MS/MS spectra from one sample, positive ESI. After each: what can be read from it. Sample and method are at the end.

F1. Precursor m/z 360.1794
358.1254, 2 / 343.1600, 6 / 328.1807, 2 / 325.1157, 3 / 315.0639, 2 / 302.0833, 2 / 293.0059, 3 / 291.0524, 2 / 228.0722, 2 / 209.0621, 2 / 179.0648, 2 / 177.0619, 2 / 164.0780, 12 / 163.0743, 100 C10H11O2+ loss of C10H15NO3 / 145.0418, 2 / 137.0610, 3 / 106.0370, 3 / 105.0329, 20 C7H5O+
Call: [M+NH4]+ of C20H22O5; a weak lead is Di(propylene glycol) dibenzoate, CC(COCC(C)OC(=O)c1ccccc1)OC(=O)c1ccccc1 or something close to it. A better scan would help confirm this. Observed at 0.4 min.
Chance of each structure for C20H22O5 [M+NH4]+: Di(propylene glycol) dibenzoate, CC(COCC(C)OC(=O)c1ccccc1)OC(=O)c1ccccc1, p=23%; 2-(2-benzoyloxypropoxy)propyl benzoate, CC(COC(=O)c1ccccc1)OCC(C)OC(=O)c1ccccc1, p=8%; 2-(1-benzoyloxypropan-2-yloxy)propyl benzoate, CC(COC(=O)c1ccccc1)OC(C)COC(=O)c1ccccc1, p=7%; 3-(3-benzoyloxypropoxy)propyl benzoate, O=C(OCCCOCCCOC(=O)c1ccccc1)c1ccccc1, p=6%; other, p=56%

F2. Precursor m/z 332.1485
330.1501, 3 / 316.1316, 4 / 315.1212, 7 C18H19O5+ loss of NH3 / 311.1590, 3 / 289.0790, 3 / 285.2727, 5 / 262.9810, 3 / 251.0895, 4 / 216.0328, 3 / 204.0419, 3 / 203.0480, 5 / 200.0499, 3 / 150.0609, 15 / 149.0582, 100 C9H9O2+ loss of C9H13NO3 / 137.0307, 3 / 132.1047, 3 / 106.0349, 5 / 105.0323, 22 C7H5O+
Call: [M+NH4]+ of C18H18O5; a weak lead is Diethylene glycol dibenzoate, O=C(OCCOCCOC(=O)c1ccccc1)c1ccccc1 or something close to it. Observed at 0.4 min.
Chance of each structure for C18H18O5 [M+NH4]+: Diethylene glycol dibenzoate, O=C(OCCOCCOC(=O)c1ccccc1)c1ccccc1, p=43%; other, p=57%

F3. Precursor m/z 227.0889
227.0886, 72 C11H15O5+ (precursor) / 225.1033, 7 / 212.0974, 19 / 211.0918, 23 / 210.0818, 11 / 209.1494, 16 / 209.0792, 52 C11H13O4+ loss of H2O / 203.0079, 6 / 199.0688, 6 / 177.0531, 60 C10H9O3+ loss of CH6O2 / 168.0734, 9 / 167.0685, 100 C9H11O3+ loss of C2H4O2 / 155.0709, 10 C8H11O3+ loss of C3H4O2 / 150.0625, 14 / 149.0587, 33 C9H9O2+ loss of C2H6O3 / 139.0401, 9 C7H7O3+ loss of C4H8O2 / 123.0443, 12 C7H7O2+ loss of C4H8O3 / 119.0895, 6
Call: Best ion formula, uncertain: C11H15O5+. A better scan would help confirm this. Observed at 0.4 min.

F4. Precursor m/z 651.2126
649.3077, 5 / 510.0730, 6 / 505.1771, 5 / 478.9737, 5 / 449.1685, 7 / 365.1347, 14 / 338.1058, 32 / 337.1055, 100 / 328.1087, 5 / 324.8935, 5 / 316.0599, 5 / 309.1632, 10 / 268.9795, 5 / 222.0826, 5 / 219.0178, 5 / 211.0590, 7 C10H11O5+ / 149.0641, 6 / 95.0817, 5
Call: Best ion formula, uncertain: C36H36NaO10+. Observed at 0.5 min.
Chance of each structure for C18H18O5 [2M+Na]+: Diethylene glycol dibenzoate, O=C(OCCOCCOC(=O)c1ccccc1)c1ccccc1, p=30%; (2-ethoxybenzoyl) 2-ethoxybenzoate, CCOc1ccccc1C(=O)OC(=O)c1ccccc1OCC, p=3%; other, p=67%

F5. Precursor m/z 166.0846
166.0843, 46 C9H12NO2+ (precursor) / 164.0763, 20 / 155.0466, 4 / 151.0966, 9 / 149.0613, 7 / 147.0426, 5 / 146.9968, 4 / 141.0500, 5 / 132.0421, 4 / 129.0154, 4 / 128.9848, 4 / 123.0798, 7 C8H11O+ loss of HNCO / 121.0825, 4 / 120.0795, 100 C8H10N+ loss of CH2O2 / 119.0036, 4 / 111.0388, 5 / 109.0928, 4 / 105.0362, 7
Call: Best ion formula, uncertain: C9H12NO2+. Observed at 0.5 min.
Chance of each structure for C9H11NO2 [M+H]+: Phenylalanine, NC(Cc1ccccc1)C(=O)O, p=10%; other, p=90%

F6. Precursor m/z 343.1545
334.6560, 4 / 327.2164, 5 / 270.0731, 4 / 262.0825, 4 / 259.0850, 5 / 257.1461, 4 / 236.0643, 4 / 221.0470, 5 / 219.0533, 4 / 200.0377, 5 / 189.0439, 4 / 173.0114, 4 / 167.9624, 5 / 164.0771, 15 / 163.0747, 100 C10H11O2+ loss of C10H12O3 / 138.0498, 4 / 106.0367, 4 / 105.0327, 35 C7H5O+
Call: Tentatively Di(propylene glycol) dibenzoate, CC(COCC(C)OC(=O)c1ccccc1)OC(=O)c1ccccc1 (C20H22O5, [M+H]+). A better scan would help confirm this. Observed at 0.6 min.
Chance of each structure for C20H22O5 [M+H]+: Di(propylene glycol) dibenzoate, CC(COCC(C)OC(=O)c1ccccc1)OC(=O)c1ccccc1, p=52%; 2-(2-benzoyloxypropoxy)propyl benzoate, CC(COC(=O)c1ccccc1)OCC(C)OC(=O)c1ccccc1, p=16%; 3-(3-benzoyloxypropoxy)propyl benzoate, O=C(OCCCOCCCOC(=O)c1ccccc1)c1ccccc1, p=5%; 2-(1-benzoyloxypropan-2-yloxy)propyl benzoate, CC(COC(=O)c1ccccc1)OC(C)COC(=O)c1ccccc1, p=5%; other, p=22%

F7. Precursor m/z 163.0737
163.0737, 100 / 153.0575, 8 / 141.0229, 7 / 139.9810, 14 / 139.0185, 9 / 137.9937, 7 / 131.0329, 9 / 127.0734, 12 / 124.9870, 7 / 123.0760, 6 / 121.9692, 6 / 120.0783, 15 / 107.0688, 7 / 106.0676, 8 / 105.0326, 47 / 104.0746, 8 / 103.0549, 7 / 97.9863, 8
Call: Best ion formula, uncertain: C10H11O2+. A better scan would help confirm this. Observed at 0.6 min.

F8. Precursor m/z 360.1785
343.1068, 4 / 342.0800, 4 / 263.0911, 4 / 258.0511, 4 / 247.0455, 4 / 225.1094, 4 / 225.0735, 6 C11H13O5+ loss of C9H13N / 211.0680, 4 / 209.1142, 4 C12H17O3+ loss of C8H9NO2 / 185.0795, 5 C9H13O4+ loss of C11H13NO / 177.0780, 5 / 164.0785, 18 / 163.0740, 100 C10H11O2+ loss of C10H15NO3 / 122.0813, 4 / 107.0364, 4 / 106.0378, 5 / 105.0326, 32 C7H5O+ / 80.1002, 4
Call: [M+NH4]+ of C20H22O5; probably Di(propylene glycol) dibenzoate, CC(COCC(C)OC(=O)c1ccccc1)OC(=O)c1ccccc1 or a near isomer. Observed at 1.0 min.
Chance of each structure for C20H22O5 [M+NH4]+: Di(propylene glycol) dibenzoate, CC(COCC(C)OC(=O)c1ccccc1)OC(=O)c1ccccc1, p=30%; 2-(2-benzoyloxypropoxy)propyl benzoate, CC(COC(=O)c1ccccc1)OCC(C)OC(=O)c1ccccc1, p=14%; 2-(1-benzoyloxypropan-2-yloxy)propyl benzoate, CC(COC(=O)c1ccccc1)OC(C)COC(=O)c1ccccc1, p=6%; 3-(3-benzoyloxypropoxy)propyl benzoate, O=C(OCCCOCCCOC(=O)c1ccccc1)c1ccccc1, p=4%; other, p=46%

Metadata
Source: Homo sapiens
Mass spectrometer: maXis
Preparation in this study: Skin swab extracts analysed by LC-MS/MS on a Bruker maXis qTOF; reference samples (standards, microbial cultures) run in the same way.
Study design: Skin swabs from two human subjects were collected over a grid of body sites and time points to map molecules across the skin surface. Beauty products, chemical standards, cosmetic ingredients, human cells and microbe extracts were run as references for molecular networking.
Run details: material: skin swab
Data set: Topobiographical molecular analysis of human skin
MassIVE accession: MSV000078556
